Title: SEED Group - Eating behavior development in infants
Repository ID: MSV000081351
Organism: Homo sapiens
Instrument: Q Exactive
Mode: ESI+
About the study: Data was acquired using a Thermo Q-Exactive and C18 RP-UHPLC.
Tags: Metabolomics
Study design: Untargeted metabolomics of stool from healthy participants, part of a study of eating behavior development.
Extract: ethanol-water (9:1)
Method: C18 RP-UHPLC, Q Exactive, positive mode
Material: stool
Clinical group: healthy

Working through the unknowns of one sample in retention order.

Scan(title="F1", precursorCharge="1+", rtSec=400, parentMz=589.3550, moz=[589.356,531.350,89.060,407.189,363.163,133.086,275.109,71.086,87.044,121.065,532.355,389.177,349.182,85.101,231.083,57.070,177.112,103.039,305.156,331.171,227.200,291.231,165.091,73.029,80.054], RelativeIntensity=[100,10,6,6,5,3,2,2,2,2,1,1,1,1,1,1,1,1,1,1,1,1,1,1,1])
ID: Likely formula C28H54O11 ([M+Na]+, ion C28H54NaO11+). A better scan would help confirm this.
Candidates for C28H54O11 [M+Na]+, with the chance of each: CCCCCCCCCCCC(=O)OCCOCCOCCOCCOCCOCCOCCOCC(=O)O 18%; something else 82%
Peak formulas, by exact mass: 589.356 = C28H54NaO11+ (precursor); 407.189 = C16H32NaO10+; 389.177 = C16H30NaO9+; 363.163 = C14H28NaO9+; 349.182 = C14H30NaO8+; 331.171 = C14H28NaO7+; 305.156 = C12H26NaO7+; 291.231 = C19H31O2+; 275.109 = C10H20NaO7+; 231.083 = C8H16NaO6+; 227.200 = C14H27O2+; 177.112 = C8H17O4+; 165.091 = C10H13O2+; 121.065 = C8H9O+; 103.039 = C4H7O3+; 89.060 = C4H9O2+; 87.044 = C4H7O2+; 85.101 = C6H13+; 73.029 = C3H5O2+; 71.086 = C5H11+; 57.070 = C4H9+

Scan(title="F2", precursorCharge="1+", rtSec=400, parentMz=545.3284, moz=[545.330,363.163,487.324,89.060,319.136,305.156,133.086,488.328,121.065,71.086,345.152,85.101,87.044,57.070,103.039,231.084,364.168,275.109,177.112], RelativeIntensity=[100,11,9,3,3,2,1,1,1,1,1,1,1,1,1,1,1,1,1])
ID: Tentatively CCCCCCCCCCCC(=O)OCCOCCOCCOCCOCCOCCOCC(=O)O or a related isomer (C26H50O10, [M+Na]+).
Candidates for C26H50O10 [M+Na]+, with the chance of each: CCCCCCCCCCCC(=O)OCCOCCOCCOCCOCCOCCOCC(=O)O 66%; something else 34%
Peak formulas, by exact mass: 545.330 = C26H50NaO10+ (precursor); 363.163 = C14H28NaO9+; 345.152 = C14H26NaO8+; 319.136 = C12H24NaO8+; 305.156 = C12H26NaO7+; 275.109 = C10H20NaO7+; 231.084 = C8H16NaO6+; 177.112 = C8H17O4+; 121.065 = C8H9O+; 103.039 = C4H7O3+; 89.060 = C4H9O2+; 87.044 = C4H7O2+; 85.101 = C6H13+; 71.086 = C5H11+; 57.070 = C4H9+

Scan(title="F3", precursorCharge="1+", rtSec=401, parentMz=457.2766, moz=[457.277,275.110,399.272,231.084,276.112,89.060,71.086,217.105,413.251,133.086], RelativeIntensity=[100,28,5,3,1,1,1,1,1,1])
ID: [M+Na]+ of C22H42O8; probably CCCCCCCCCCCC(=O)OCCOCCOCCOCCOCC(=O)O or a near isomer. Class: Carboxylic acids and derivatives.
Candidates for C22H42O8 [M+Na]+, with the chance of each: CCCCCCCCCCCC(=O)OCCOCCOCCOCCOCC(=O)O 71%; something else 29%
Peak formulas, by exact mass: 457.277 = C22H42NaO8+ (precursor); 399.272 = C20H40NaO6+ loss of C2H2O2; 275.110 = C10H20NaO7+; 231.084 = C8H16NaO6+

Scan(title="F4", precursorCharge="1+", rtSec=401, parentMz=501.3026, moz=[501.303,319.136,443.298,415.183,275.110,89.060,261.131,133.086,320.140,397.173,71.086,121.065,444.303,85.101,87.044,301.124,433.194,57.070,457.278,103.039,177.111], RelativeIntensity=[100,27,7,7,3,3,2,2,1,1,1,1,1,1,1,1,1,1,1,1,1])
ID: Tentatively CCCCCCCCCCCC(=O)OCCOCCOCCOCCOCCOCC(=O)O or a related isomer (C24H46O9, [M+Na]+).
Candidates for C24H46O9 [M+Na]+, with the chance of each: CCCCCCCCCCCC(=O)OCCOCCOCCOCCOCCOCC(=O)O 66%; something else 34%
Peak formulas, by exact mass: 501.303 = C24H46NaO9+ (precursor); 443.298 = C22H44NaO7+ loss of C2H2O2; 319.136 = C12H24NaO8+; 275.110 = C10H20NaO7+; 261.131 = C10H22NaO6+; 89.060 = C4H9O2+; 71.086 = C5H11+

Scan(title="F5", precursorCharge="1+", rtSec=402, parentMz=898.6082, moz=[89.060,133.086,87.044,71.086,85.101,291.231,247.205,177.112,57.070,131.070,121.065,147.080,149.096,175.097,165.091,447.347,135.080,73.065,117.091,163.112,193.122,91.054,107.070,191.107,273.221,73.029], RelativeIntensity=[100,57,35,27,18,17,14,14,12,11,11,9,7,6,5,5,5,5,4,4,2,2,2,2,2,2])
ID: Tentatively CCCCCCCCCc1ccc(OCCOCCOCCOCCOCCOCCOCCOCCOCCOCCOCCOCCOCCOCCOCCO)cc1 or a related isomer (C45H84O16, [M+NH4]+).
Candidates for C45H84O16 [M+NH4]+, with the chance of each: CCCCCCCCCc1ccc(OCCOCCOCCOCCOCCOCCOCCOCCOCCOCCOCCOCCOCCOCCOCCO)cc1 39%; CCC(C)CCC(CC)c1ccc(OCCOCCOCCOCCOCCOCCOCCOCCOCCOCCOCCOCCOCCOCCOCCO)cc1 4%; something else 57%
Peak formulas, by exact mass: 447.347 = C28H47O4+; 291.231 = C19H31O2+; 247.205 = C17H27O+; 177.112 = C8H17O4+; 175.097 = C8H15O4+; 165.091 = C10H13O2+; 149.096 = C10H13O+; 147.080 = C10H11O+; 135.080 = C9H11O+; 131.070 = C6H11O3+; 121.065 = C8H9O+; 117.091 = C6H13O2+; 89.060 = C4H9O2+; 87.044 = C4H7O2+; 85.101 = C6H13+; 73.065 = C4H9O+; 71.086 = C5H11+; 57.070 = C4H9+

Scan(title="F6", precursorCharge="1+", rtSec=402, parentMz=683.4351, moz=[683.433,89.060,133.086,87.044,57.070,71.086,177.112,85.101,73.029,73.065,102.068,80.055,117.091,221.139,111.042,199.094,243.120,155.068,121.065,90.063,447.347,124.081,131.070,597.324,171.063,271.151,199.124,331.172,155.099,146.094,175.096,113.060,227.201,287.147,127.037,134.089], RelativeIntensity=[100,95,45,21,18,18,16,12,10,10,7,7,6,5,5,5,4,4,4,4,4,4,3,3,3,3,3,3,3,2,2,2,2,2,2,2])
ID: Likely formula C35H64O11 ([M+Na]+, ion C35H64NaO11+).
Candidates for C35H64O11 [M+Na]+, with the chance of each: CCCCCCC(C)(C)c1ccc(OCCOCCOCCOCCOCCOCCOCCOCCOCCOCCO)cc1 13%; CCCCCCCCCc1ccc(OCCOCCOCCOCCOCCOCCOCCOCCOCCOCCO)cc1 8%; something else 79%
Peak formulas, by exact mass: 683.433 = C35H64NaO11+ (precursor); 243.120 = C10H20NaO5+; 221.139 = C10H21O5+; 199.094 = C8H16NaO4+; 177.112 = C8H17O4+; 155.068 = C6H12NaO3+; 121.065 = C8H9O+; 117.091 = C6H13O2+; 111.042 = C4H8NaO2+; 89.060 = C4H9O2+; 87.044 = C4H7O2+; 85.101 = C6H13+; 73.065 = C4H9O+; 73.029 = C3H5O2+; 71.086 = C5H11+; 57.070 = C4H9+

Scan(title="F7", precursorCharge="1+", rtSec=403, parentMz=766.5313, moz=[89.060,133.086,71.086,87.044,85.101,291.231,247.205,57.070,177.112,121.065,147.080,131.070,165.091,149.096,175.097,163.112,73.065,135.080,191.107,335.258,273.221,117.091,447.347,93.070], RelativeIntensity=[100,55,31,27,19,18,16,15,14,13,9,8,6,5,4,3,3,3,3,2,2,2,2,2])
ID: Tentatively CCCCCCCCCc1ccc(OCCOCCOCCOCCOCCOCCOCCOCCOCCOCCOCCOCCO)cc1 or a related isomer (C39H72O13, [M+NH4]+).
Candidates for C39H72O13 [M+NH4]+, with the chance of each: CCCCCCCCCc1ccc(OCCOCCOCCOCCOCCOCCOCCOCCOCCOCCOCCOCCO)cc1 33%; CCCCCCC(C)(C)c1ccc(OCCOCCOCCOCCOCCOCCOCCOCCOCCOCCOCCOCCO)cc1 4%; something else 63%
Peak formulas, by exact mass: 291.231 = C19H31O2+; 247.205 = C17H27O+; 177.112 = C8H17O4+; 165.091 = C10H13O2+; 149.096 = C10H13O+; 147.080 = C10H11O+; 131.070 = C6H11O3+; 121.065 = C8H9O+; 89.060 = C4H9O2+; 87.044 = C4H7O2+; 85.101 = C6H13+; 71.086 = C5H11+; 57.070 = C4H9+

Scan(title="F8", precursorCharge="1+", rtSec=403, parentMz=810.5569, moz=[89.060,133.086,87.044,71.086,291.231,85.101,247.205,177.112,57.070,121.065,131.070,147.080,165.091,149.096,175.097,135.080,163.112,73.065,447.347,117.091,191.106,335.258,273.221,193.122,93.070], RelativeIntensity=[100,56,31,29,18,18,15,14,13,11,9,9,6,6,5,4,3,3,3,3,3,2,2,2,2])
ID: Tentatively CCCCCCCCCc1ccc(OCCOCCOCCOCCOCCOCCOCCOCCOCCOCCOCCOCCOCCO)cc1 or a related isomer (C41H76O14, [M+NH4]+).
Candidates for C41H76O14 [M+NH4]+, with the chance of each: CCCCCCCCCc1ccc(OCCOCCOCCOCCOCCOCCOCCOCCOCCOCCOCCOCCOCCO)cc1 23%; CCCCCCC(C)(C)c1ccc(OCCOCCOCCOCCOCCOCCOCCOCCOCCOCCOCCOCCOCCO)cc1 5%; CCC(C)CCC(CC)c1ccc(OCCOCCOCCOCCOCCOCCOCCOCCOCCOCCOCCOCCOCCO)cc1 5%; CCCCCC(C)(CC)c1ccc(OCCOCCOCCOCCOCCOCCOCCOCCOCCOCCOCCOCCOCCO)cc1 3%; something else 64%
Peak formulas, by exact mass: 291.231 = C19H31O2+; 247.205 = C17H27O+; 177.112 = C8H17O4+; 175.097 = C8H15O4+; 165.091 = C10H13O2+; 149.096 = C10H13O+; 147.080 = C10H11O+; 131.070 = C6H11O3+; 121.065 = C8H9O+; 89.060 = C4H9O2+; 87.044 = C4H7O2+; 85.101 = C6H13+; 71.086 = C5H11+; 57.070 = C4H9+
